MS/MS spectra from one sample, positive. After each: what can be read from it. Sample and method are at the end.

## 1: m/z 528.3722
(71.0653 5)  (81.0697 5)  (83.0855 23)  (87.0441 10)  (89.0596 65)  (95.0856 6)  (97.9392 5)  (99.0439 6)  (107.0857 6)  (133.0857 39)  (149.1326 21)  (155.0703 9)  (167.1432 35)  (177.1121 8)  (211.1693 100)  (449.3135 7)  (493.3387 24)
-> By mass alone: 167.1432 C11H19O+, 155.0703 C8H11O3+, 149.1326 C11H17+, 107.0857 C8H11+, 99.0439 C5H7O2+, 95.0856 C7H11+, 89.0596 C4H9O2+, 87.0441 C4H7O2+, 83.0855 C6H11+, 81.0697 C6H9+. Often a marker: 89.0596 (polyethylene glycol unit); isomers are possible. Candidate ion formulas, none certain: C25H54NO10+, score 0.20. RT 279 s.

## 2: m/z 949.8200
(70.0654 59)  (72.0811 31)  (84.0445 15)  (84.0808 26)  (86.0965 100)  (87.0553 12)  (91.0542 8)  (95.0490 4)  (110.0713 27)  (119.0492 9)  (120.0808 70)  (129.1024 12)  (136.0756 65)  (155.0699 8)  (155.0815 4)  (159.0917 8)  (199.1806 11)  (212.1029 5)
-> By mass alone: 159.0917 C10H11N2+, 136.0756 C8H10NO+, 129.1024 C6H13N2O+, 120.0808 C8H10N+, 110.0713 C5H8N3+, 91.0542 C7H7+, 87.0553 C3H7N2O+, 86.0965 C5H12N+, 84.0808 C5H10N+, 84.0445 C4H6NO+, 72.0811 C4H10N+, 70.0654 C4H8N+. Often a marker: 136.0756 (tyrosine immonium), 120.0808 (phenylalanine immonium), 110.0713 (histidine immonium); isomers are possible. RT 290 s.

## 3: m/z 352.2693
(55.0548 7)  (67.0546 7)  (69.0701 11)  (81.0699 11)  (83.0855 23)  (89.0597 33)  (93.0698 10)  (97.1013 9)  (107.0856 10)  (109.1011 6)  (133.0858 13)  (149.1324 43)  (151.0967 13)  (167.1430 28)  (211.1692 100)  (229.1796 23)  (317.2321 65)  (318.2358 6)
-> C17H38NO6+; most likely C17H34O6 as [M+NH4]+. No structure assigned. RT 275 s.
Peaks:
- m/z 55.0548 C4H7+
- m/z 67.0546 C5H7+
- m/z 69.0701 C5H9+
- m/z 81.0699 C6H9+
- m/z 83.0855 C6H11+
- m/z 89.0597 C4H9O2+
- m/z 93.0698 C7H9+
- m/z 97.1013 C7H13+
- m/z 107.0856 C8H11+
- m/z 109.1011 C8H13+
- m/z 133.0858 C6H13O3+
- m/z 149.1324 C11H17+
- m/z 151.0967 C6H15O4+
- m/z 167.1430 C11H19O+
- m/z 317.2321 C17H33O5+ loss of H2O + NH3
Ranked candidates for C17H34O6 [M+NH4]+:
- O=C(CCCCCCCCCCO)OCCOCCOCCO (in silico): 0.12
- other: 0.88

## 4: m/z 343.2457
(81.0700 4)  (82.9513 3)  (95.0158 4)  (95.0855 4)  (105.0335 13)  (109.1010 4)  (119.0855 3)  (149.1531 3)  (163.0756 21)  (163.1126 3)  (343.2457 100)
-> By mass alone: 119.0855 C9H11+, 109.1010 C8H13+, 95.0855 C7H11+, 81.0700 C6H9+. RT 282 s.

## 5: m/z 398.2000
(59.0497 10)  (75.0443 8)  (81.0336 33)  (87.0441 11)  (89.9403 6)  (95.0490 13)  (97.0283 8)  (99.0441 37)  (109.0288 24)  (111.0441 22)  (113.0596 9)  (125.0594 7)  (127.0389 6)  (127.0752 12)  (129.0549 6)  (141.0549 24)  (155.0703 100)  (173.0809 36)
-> C16H32NO10+; most likely C16H28O10 as [M+NH4]+. No structure assigned. RT 288 s.
Peaks:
- m/z 59.0497 C3H7O+
- m/z 75.0443 C3H7O2+
- m/z 81.0336 C5H5O+
- m/z 87.0441 C4H7O2+
- m/z 95.0490 C6H7O+
- m/z 97.0283 C5H5O2+
- m/z 99.0441 C5H7O2+
- m/z 109.0288 C6H5O2+
- m/z 111.0441 C6H7O2+
- m/z 113.0596 C6H9O2+
- m/z 125.0594 C7H9O2+
- m/z 127.0389 C6H7O3+
- m/z 127.0752 C7H11O2+
- m/z 129.0549 C6H9O3+
- m/z 141.0549 C7H9O3+
- m/z 155.0703 C8H11O3+
- m/z 173.0809 C8H13O4+

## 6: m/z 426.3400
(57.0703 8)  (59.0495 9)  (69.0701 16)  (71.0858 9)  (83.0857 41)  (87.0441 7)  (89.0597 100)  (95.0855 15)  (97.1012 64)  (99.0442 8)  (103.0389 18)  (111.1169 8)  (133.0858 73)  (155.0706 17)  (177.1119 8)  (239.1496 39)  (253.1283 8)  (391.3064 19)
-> C21H48NO7+; most likely C21H44O7 as [M+NH4]+. No structure assigned. RT 273 s.
Peaks:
- m/z 57.0703 C4H9+
- m/z 59.0495 C3H7O+
- m/z 69.0701 C5H9+
- m/z 71.0858 C5H11+
- m/z 83.0857 C6H11+
- m/z 87.0441 C4H7O2+
- m/z 89.0597 C4H9O2+
- m/z 95.0855 C7H11+
- m/z 97.1012 C7H13+
- m/z 99.0442 C5H7O2+
- m/z 103.0389 C4H7O3+
- m/z 111.1169 C8H15+
- m/z 133.0858 C6H13O3+
- m/z 155.0706 C8H11O3+
- m/z 177.1119 C8H17O4+
- m/z 239.1496 C10H23O6+
- m/z 391.3064 C21H43O6+ loss of H2O + NH3
Ranked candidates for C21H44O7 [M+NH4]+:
- CCCCCCCCCC(O)COCCOCCOCCOCCOCCO: 0.14
- OCCCCCCCCCCCOCCOCCOCCOCCOCCO (in silico): 0.09
- other: 0.77

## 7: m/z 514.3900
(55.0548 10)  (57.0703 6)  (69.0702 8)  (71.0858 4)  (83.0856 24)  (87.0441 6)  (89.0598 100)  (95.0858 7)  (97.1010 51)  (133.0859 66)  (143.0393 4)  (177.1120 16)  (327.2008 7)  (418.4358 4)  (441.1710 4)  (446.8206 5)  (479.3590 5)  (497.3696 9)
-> By mass alone: 133.0859 C6H13O3+, 97.1010 C7H13+, 95.0858 C7H11+, 89.0598 C4H9O2+, 87.0441 C4H7O2+, 83.0856 C6H11+, 69.0702 C5H9+, 57.0703 C4H9+, 55.0548 C4H7+. Often a marker: 133.0859 (polyethylene glycol unit), 89.0598 (polyethylene glycol unit); isomers are possible. RT 281 s.

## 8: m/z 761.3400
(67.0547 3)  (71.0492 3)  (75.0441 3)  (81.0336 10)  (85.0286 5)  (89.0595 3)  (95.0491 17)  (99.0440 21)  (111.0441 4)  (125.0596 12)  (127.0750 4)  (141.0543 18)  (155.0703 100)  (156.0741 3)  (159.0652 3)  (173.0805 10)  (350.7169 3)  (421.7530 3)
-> By mass alone: 155.0703 C8H11O3+, 125.0596 C7H9O2+, 99.0440 C5H7O2+, 95.0491 C6H7O+, 85.0286 C4H5O2+, 81.0336 C5H5O+. RT 287 s.

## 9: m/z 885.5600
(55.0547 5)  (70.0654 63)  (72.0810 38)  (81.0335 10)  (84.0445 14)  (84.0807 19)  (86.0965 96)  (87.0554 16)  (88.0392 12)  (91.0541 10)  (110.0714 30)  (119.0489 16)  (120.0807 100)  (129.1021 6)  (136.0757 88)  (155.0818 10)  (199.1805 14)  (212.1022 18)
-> By mass alone: 155.0818 C7H11N2O2+, 136.0757 C8H10NO+, 129.1021 C6H13N2O+, 120.0807 C8H10N+, 110.0714 C5H8N3+, 91.0541 C7H7+, 88.0392 C3H6NO2+, 87.0554 C3H7N2O+, 86.0965 C5H12N+, 84.0807 C5H10N+, 84.0445 C4H6NO+, 81.0335 C5H5O+, 72.0810 C4H10N+, 70.0654 C4H8N+, 55.0547 C4H7+. Often a marker: 136.0757 (tyrosine immonium), 120.0807 (phenylalanine immonium), 110.0714 (histidine immonium); isomers are possible. RT 283 s.

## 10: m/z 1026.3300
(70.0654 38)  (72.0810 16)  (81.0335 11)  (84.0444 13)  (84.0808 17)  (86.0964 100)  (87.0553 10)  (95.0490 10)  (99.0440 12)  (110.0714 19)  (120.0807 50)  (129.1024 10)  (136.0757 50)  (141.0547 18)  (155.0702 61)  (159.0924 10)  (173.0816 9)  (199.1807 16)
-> By mass alone: 155.0702 C8H11O3+, 141.0547 C7H9O3+, 136.0757 C8H10NO+, 129.1024 C6H13N2O+, 120.0807 C8H10N+, 110.0714 C5H8N3+, 99.0440 C5H7O2+, 95.0490 C6H7O+, 87.0553 C3H7N2O+, 86.0964 C5H12N+, 84.0808 C5H10N+, 84.0444 C4H6NO+, 81.0335 C5H5O+, 72.0810 C4H10N+, 70.0654 C4H8N+. Often a marker: 136.0757 (tyrosine immonium), 120.0807 (phenylalanine immonium), 110.0714 (histidine immonium); isomers are possible. RT 291 s.

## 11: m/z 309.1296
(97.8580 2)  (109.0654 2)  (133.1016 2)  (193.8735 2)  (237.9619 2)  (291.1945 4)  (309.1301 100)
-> Best ion formula, uncertain: C14H22NaO6+. Another ion of the same compound would help confirm this. RT 288 s.

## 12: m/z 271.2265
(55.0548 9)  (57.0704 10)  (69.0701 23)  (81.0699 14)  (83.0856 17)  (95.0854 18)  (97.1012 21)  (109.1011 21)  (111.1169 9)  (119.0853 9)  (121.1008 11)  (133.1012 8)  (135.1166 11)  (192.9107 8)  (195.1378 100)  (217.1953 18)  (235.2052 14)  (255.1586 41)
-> Best ion formula, uncertain: C16H31O3+. RT 280 s.
Peaks:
- m/z 55.0548 C4H7+
- m/z 57.0704 C4H9+
- m/z 69.0701 C5H9+
- m/z 81.0699 C6H9+
- m/z 83.0856 C6H11+
- m/z 95.0854 C7H11+
- m/z 97.1012 C7H13+
- m/z 109.1011 C8H13+
- m/z 111.1169 C8H15+
- m/z 119.0853 C9H11+
- m/z 121.1008 C9H13+
- m/z 133.1012 C10H13+
- m/z 135.1166 C10H15+
- m/z 217.1953 C16H25+ loss of 3 H2O
- m/z 235.2052 C16H27O+ loss of 2 H2O

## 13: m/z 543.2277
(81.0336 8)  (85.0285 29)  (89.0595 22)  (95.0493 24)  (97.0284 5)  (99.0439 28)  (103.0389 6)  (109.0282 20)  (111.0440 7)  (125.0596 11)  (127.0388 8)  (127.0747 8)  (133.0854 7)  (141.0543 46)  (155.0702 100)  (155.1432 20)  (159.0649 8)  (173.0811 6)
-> By mass alone: 155.1432 C10H19O+, 155.0702 C8H11O3+, 127.0388 C6H7O3+, 125.0596 C7H9O2+, 111.0440 C6H7O2+, 103.0389 C4H7O3+, 99.0439 C5H7O2+, 97.0284 C5H5O2+, 95.0493 C6H7O+, 89.0595 C4H9O2+, 85.0285 C4H5O2+, 81.0336 C5H5O+. Often a marker: 89.0595 (polyethylene glycol unit); isomers are possible. Candidate ion formulas, none certain: C35H31N2O4+, score 0.08. RT 284 s.

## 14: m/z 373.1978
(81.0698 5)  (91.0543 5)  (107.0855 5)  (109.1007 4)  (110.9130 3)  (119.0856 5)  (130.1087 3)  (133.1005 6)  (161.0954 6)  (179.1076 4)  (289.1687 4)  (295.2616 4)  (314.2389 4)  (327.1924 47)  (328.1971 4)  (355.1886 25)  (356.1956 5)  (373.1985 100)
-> Best ion formula, uncertain: C20H30NaO5+. RT 286 s.
Peaks:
- m/z 81.0698 C6H9+
- m/z 91.0543 C7H7+
- m/z 107.0855 C8H11+
- m/z 109.1007 C8H13+
- m/z 119.0856 C9H11+
- m/z 133.1005 C10H13+
- m/z 161.0954 C11H13O+
- m/z 327.1924 C19H28NaO3+ loss of CH2O2
- m/z 355.1886 C20H28NaO4+ loss of H2O
- m/z 373.1985 precursor

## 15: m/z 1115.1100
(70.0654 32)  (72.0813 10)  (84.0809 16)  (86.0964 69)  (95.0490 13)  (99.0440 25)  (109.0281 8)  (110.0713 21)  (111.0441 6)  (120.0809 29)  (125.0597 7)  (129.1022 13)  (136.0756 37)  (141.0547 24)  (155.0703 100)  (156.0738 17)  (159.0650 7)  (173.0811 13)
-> By mass alone: 155.0703 C8H11O3+, 141.0547 C7H9O3+, 136.0756 C8H10NO+, 129.1022 C6H13N2O+, 125.0597 C7H9O2+, 120.0809 C8H10N+, 111.0441 C6H7O2+, 110.0713 C5H8N3+, 99.0440 C5H7O2+, 95.0490 C6H7O+, 86.0964 C5H12N+, 84.0809 C5H10N+, 72.0813 C4H10N+, 70.0654 C4H8N+. Often a marker: 136.0756 (tyrosine immonium), 120.0809 (phenylalanine immonium), 110.0713 (histidine immonium); isomers are possible. RT 283 s.

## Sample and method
Source: Homo sapiens
Acquired on: Q Exactive
Study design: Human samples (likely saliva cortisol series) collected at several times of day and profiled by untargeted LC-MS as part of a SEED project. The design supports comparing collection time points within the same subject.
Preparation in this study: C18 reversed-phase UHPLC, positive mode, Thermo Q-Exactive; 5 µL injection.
Run details: time: 12:00; method: C18 reversed-phase, positive mode, Q Exactive
Data set: SEED - - part 1 Jan 2018
Keywords: SEED, Human
